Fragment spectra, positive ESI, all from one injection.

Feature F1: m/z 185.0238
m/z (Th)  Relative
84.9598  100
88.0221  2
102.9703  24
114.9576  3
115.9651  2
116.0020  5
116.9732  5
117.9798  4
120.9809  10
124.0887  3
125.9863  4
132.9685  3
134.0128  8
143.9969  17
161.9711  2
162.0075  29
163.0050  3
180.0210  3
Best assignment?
Probably not a sample metabolite as such: calcium adduct ion, CaC5H9N2O3+. tR 272 s.

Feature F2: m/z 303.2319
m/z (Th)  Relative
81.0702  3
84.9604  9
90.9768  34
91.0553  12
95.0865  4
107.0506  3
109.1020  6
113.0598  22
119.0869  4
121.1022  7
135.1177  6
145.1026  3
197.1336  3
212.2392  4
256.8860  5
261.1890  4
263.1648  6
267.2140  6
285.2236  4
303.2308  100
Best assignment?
Ion formula C20H31O2+; adduct and structure open. A better scan would help confirm this. tR 272 s.

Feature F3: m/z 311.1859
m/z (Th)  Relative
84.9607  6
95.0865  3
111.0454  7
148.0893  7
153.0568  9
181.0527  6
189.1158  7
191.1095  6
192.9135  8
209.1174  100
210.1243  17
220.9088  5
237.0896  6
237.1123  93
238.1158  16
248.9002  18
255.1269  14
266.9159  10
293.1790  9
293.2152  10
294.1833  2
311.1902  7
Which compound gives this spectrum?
Tentative composition C17H27O5+. tR 274 s.
Annotated peaks: 237.1123: C13H17O4+; 210.1243: C12H18O3+•; 209.1174: C12H17O3+

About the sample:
Species: Zea mays
Acquired on: Q-Exactive
Preparation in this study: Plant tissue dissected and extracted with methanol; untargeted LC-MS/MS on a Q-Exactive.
Extract: methanol
Material: corn plant tissue
Treatment: untreated control
Title: Corn-Bacillus Interaction V
